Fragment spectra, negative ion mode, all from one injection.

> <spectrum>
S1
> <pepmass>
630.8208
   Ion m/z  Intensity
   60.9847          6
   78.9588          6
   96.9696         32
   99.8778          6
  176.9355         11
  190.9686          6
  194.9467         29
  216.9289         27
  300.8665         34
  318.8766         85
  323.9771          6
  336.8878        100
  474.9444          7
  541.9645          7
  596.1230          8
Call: Likely inorganic or metal-containing ion.

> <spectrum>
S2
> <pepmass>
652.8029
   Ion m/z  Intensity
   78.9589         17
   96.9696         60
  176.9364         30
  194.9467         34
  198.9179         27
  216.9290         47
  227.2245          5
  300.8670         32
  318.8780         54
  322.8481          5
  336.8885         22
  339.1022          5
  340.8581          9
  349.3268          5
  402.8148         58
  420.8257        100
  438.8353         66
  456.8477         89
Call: Likely inorganic or metal-containing ion.

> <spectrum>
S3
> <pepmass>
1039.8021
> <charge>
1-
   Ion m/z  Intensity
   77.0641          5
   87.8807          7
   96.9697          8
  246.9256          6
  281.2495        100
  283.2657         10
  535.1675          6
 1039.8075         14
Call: Best ion formula, uncertain: C60H112O11P-.
Ranked candidates for C60H113O11P [M-H]-: 30% CCCCCCCCC=CCCCCCCCC(=O)OCC(COP(=O)(O)OCC(CO)OC(=O)CCCCCCCCCCCCCCCCC)OC(=O)CCCCCCCC=CCCCCCCCC; 4% CCCCCCCCC=CCCCCCCCCCC(=O)OC(COC(=O)CCCCCCCCCCCCCCC)COP(=O)(O)OCC(CO)OC(=O)CCCCCCCC=CCCCCCCCC; 66% something else
Annotated peaks: 96.9697 H2O4P-; 281.2495 C18H33O2-; 283.2657 C18H35O2-; 1039.8075 C60H112O11P- (precursor)

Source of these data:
Sample origin: Homo sapiens
Instrument: Thermo Q Exactive Orbitrap
Study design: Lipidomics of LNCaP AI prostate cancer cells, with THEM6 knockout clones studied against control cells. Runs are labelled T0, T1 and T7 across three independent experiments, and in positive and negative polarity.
Strain: LNCaP AI
Method: negative polarity, reversed-phase C18
Extract: butanol-methanol (1:1)
Material: LNCaP AI cells
Sample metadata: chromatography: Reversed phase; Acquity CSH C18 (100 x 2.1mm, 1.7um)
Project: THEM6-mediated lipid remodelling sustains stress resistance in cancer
